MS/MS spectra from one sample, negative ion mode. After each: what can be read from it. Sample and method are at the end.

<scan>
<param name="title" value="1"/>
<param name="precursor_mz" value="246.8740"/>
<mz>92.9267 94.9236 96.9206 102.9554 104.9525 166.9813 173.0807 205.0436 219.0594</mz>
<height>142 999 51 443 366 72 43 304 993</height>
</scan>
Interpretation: Likely inorganic or metal-containing ion. This scan alone may not settle the call. Retention time: 56 s. Energy setting: 21.5.

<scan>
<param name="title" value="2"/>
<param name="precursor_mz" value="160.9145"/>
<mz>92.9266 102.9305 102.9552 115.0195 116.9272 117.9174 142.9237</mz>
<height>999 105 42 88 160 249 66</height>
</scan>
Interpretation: Likely inorganic or metal-containing ion. Retention time: 56 s. Energy setting: 21.5.

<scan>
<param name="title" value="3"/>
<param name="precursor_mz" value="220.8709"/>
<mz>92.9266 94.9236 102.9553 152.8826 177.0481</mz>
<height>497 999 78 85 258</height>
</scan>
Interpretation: Likely inorganic or metal-containing ion. Retention time: 56 s. Energy setting: 21.5.

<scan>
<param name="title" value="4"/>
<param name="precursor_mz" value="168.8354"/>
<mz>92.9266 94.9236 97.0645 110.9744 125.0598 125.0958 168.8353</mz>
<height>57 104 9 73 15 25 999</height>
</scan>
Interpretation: Likely inorganic or metal-containing ion. Retention time: 57 s. Energy setting: 21.5.

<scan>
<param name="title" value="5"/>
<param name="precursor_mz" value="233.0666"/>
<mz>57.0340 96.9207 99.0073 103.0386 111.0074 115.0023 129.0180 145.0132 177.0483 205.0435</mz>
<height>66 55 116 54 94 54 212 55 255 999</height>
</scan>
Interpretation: Best ion formula, uncertain: C9H13O7-. Another ion of the same compound would help confirm this. Much of the strong signal is not assigned to this ion. The spectrum may be mixed. Retention time: 57 s. Energy setting: 21.5.

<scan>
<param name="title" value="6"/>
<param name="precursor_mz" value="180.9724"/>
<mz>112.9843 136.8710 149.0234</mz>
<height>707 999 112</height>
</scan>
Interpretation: Likely inorganic or metal-containing ion. The spectrum may be mixed. Retention time: 58 s. Energy setting: 21.5.

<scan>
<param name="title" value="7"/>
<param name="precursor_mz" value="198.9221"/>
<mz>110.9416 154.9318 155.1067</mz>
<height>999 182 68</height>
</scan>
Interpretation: Likely inorganic or metal-containing ion. Retention time: 58 s. Energy setting: 21.5.

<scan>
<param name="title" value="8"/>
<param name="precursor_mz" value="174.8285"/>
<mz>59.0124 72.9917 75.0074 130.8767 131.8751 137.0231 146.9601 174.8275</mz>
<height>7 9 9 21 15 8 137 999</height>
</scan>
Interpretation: Likely inorganic or metal-containing ion. Retention time: 58 s. Energy setting: 21.5.

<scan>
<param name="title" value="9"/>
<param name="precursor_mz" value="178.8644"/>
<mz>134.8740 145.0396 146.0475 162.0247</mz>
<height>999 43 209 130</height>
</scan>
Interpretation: Precursor loses CO2 to 134.8740. The spectrum may be mixed. Retention time: 58 s. Energy setting: 21.5.

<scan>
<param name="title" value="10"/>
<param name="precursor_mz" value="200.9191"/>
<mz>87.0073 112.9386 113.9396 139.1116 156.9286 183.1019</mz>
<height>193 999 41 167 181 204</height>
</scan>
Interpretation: Likely inorganic or metal-containing ion. Retention time: 59 s. Energy setting: 21.5.

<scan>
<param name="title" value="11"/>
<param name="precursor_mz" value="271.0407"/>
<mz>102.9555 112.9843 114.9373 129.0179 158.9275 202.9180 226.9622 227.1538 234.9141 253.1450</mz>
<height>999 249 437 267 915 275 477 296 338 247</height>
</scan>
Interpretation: Best ion formula, uncertain: C9H14ClO7-. The selected precursor is its M+2 isotope peak. Retention time: 59 s. Energy setting: 21.5.

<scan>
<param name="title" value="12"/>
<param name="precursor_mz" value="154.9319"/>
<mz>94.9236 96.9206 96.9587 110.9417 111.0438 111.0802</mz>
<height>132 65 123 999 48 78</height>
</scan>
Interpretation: Likely inorganic or metal-containing ion. Retention time: 59 s. Energy setting: 21.5.

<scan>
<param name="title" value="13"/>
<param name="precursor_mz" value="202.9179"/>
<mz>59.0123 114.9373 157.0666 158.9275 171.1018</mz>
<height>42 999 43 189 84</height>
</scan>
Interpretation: Likely inorganic or metal-containing ion. This scan alone may not settle the call. Retention time: 59 s. Energy setting: 21.5.

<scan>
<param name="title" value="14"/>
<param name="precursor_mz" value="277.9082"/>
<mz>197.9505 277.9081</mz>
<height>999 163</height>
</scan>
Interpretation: Likely inorganic or metal-containing ion. Retention time: 59 s. Energy setting: 21.5.

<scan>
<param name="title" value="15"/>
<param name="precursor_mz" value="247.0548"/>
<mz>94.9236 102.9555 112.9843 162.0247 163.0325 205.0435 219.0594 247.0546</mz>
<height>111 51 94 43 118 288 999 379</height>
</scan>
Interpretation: Ranked ion formulas (unconfirmed): C12H11N2O2S- (score 0.41, explains 37%). Precursor loses CO to 219.0594, C2H2O to 205.0435. Retention time: 59 s. Energy setting: 21.5.

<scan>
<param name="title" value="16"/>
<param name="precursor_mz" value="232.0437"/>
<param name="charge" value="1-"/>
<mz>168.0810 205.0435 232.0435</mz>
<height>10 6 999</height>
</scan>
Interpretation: Likely inorganic or metal-containing ion. This scan alone may not settle the call. Retention time: 60 s. Energy setting: 21.5.

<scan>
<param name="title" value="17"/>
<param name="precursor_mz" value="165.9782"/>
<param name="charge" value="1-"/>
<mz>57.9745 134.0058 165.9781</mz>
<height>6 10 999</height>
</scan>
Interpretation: Likely inorganic or metal-containing ion. This scan alone may not settle the call. Retention time: 60 s. Energy setting: 21.5.

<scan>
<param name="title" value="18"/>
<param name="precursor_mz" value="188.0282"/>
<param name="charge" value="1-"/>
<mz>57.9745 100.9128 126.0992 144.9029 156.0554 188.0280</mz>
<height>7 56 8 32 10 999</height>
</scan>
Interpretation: Likely inorganic or metal-containing ion. Retention time: 60 s. Energy setting: 21.5.

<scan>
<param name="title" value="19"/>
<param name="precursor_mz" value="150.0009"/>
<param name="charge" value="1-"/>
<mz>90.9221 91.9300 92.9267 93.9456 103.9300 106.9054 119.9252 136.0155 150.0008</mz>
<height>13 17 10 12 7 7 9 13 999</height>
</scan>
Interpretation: Likely inorganic or metal-containing ion. Retention time: 60 s. Energy setting: 21.5.

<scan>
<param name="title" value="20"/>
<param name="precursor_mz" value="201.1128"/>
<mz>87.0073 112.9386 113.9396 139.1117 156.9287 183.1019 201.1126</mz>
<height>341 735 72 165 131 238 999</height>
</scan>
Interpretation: C10H17O4-; most likely C10H18O4 as [M-H]-. No structure assigned. Retention time: 60 s. Energy setting: 21.5.

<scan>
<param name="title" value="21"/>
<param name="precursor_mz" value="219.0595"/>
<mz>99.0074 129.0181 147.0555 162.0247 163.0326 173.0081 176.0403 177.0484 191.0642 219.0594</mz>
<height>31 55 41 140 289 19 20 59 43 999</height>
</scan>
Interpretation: Precursor loses CO to 191.0642, C2H2O to 177.0484. Retention time: 61 s. Energy setting: 21.5.

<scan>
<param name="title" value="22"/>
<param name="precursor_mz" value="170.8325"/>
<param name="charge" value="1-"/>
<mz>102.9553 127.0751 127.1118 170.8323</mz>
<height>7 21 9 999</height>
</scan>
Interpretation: Likely inorganic or metal-containing ion. This scan alone may not settle the call. Retention time: 61 s. Energy setting: 21.5.

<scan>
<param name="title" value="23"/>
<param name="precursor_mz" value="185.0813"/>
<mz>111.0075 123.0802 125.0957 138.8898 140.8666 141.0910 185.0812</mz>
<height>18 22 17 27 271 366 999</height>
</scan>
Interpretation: Best ion formula, uncertain: C9H13O4-. This scan alone may not settle the call. Retention time: 61 s. Energy setting: 21.5.

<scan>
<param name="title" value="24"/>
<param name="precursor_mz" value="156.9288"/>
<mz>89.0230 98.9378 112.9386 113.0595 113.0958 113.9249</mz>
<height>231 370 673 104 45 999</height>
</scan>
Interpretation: Likely inorganic or metal-containing ion. The spectrum may be mixed. Retention time: 62 s. Energy setting: 21.5.

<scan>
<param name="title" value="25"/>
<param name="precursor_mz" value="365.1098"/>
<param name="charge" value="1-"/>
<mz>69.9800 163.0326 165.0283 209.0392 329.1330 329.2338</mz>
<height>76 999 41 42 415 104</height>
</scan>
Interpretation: Best ion formula, uncertain: C18H22ClN2O2S-. Retention time: 62 s. Energy setting: 21.5.
Peak assignments: m/z 209.0392 C9H9N2O2S-; m/z 329.1330 C18H21N2O2S- (HCl lost)

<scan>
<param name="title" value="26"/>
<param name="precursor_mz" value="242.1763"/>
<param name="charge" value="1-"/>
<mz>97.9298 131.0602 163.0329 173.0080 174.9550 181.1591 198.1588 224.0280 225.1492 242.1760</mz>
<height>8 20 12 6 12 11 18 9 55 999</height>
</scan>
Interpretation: C13H24NO3-; most likely C13H25NO3 as [M-H]-. No structure assigned. Retention time: 62 s. Energy setting: 21.5.

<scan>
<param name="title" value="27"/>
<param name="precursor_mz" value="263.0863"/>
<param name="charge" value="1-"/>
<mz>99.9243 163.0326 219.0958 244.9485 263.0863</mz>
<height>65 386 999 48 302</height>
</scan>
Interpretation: C13H15N2O2S-; most likely C13H16N2O2S as [M-H]-. No structure assigned. Retention time: 62 s. Energy setting: 21.5.
Peak assignments: m/z 163.0326 C8H7N2S-; m/z 219.0958 C12H15N2S- (CO2 lost); m/z 263.0863 C13H15N2O2S- precursor
Candidates for C13H16N2O2S [M-H]-, with the chance of each: 0.39 Cc1cc(C)c(C#N)c(SC(C(=O)O)C(C)C)n1; 0.09 2-[(6-methyl-1H-benzimidazol-2-yl)sulfanyl]pentanoic acid, CCCC(Sc1nc2ccc(C)cc2[nH]1)C(=O)O; 0.09 Cc1ccc2nc(SC(C(=O)O)C(C)C)[nH]c2c1; 0.03 Cc1cc(SC(C(=O)O)C(C)C)c(C#N)c(C)n1; 0.40 none of these

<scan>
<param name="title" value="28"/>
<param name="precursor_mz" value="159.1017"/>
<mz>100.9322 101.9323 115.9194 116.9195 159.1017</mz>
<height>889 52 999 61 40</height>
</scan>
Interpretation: Likely inorganic or metal-containing ion. The spectrum may be mixed. Retention time: 62 s. Energy setting: 21.5.

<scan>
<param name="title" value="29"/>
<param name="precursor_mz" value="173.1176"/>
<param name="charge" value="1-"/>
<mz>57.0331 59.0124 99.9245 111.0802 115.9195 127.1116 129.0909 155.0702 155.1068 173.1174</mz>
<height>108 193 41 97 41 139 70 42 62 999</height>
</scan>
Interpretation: Precursor loses H2O to 155.1068, CH2O2 to 127.1116. The spectrum may be mixed. Retention time: 63 s. Energy setting: 21.5.

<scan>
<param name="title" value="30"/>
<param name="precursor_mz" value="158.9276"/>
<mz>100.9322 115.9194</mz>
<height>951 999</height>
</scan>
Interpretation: Likely inorganic or metal-containing ion. The spectrum may be mixed. Retention time: 63 s. Energy setting: 21.5.

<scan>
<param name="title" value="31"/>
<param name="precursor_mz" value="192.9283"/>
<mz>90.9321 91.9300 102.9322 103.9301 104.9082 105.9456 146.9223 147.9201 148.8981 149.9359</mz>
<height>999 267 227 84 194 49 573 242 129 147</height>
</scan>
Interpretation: Likely inorganic or metal-containing ion. Retention time: 63 s. Energy setting: 21.5.

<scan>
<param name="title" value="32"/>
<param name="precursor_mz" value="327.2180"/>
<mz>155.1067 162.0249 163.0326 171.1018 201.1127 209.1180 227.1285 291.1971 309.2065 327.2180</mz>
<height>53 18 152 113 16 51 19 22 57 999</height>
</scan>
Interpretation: C18H31O5-; most likely C18H32O5 as [M-H]-. No structure assigned. Retention time: 63 s. Energy setting: 21.5.
Peak assignments: m/z 171.1018 C9H15O3-; m/z 201.1127 C10H17O4-; m/z 209.1180 C12H17O3-; m/z 227.1285 C12H19O4-; m/z 291.1971 C18H27O3- (2 H2O lost); m/z 309.2065 C18H29O4- (H2O lost); m/z 327.2180 C18H31O5- precursor

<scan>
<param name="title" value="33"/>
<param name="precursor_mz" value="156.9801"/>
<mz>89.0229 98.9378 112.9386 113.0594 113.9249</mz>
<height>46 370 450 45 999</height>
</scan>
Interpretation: Likely inorganic or metal-containing ion. The spectrum may be mixed. Retention time: 63 s. Energy setting: 21.5.

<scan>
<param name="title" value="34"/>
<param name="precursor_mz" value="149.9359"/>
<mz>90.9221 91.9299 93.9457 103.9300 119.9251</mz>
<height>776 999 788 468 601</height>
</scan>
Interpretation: Likely inorganic or metal-containing ion. The spectrum may be mixed. Retention time: 64 s. Energy setting: 21.5.

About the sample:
Species: Solanum lycopersicum
Acquired on: Thermo Q Exactive Plus Orbitrap
Treatment: control (no waterlogging)
Material: roots
Method: C30 reversed phase, negative mode
Extract: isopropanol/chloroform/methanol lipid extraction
Strain: Moneymaker
Run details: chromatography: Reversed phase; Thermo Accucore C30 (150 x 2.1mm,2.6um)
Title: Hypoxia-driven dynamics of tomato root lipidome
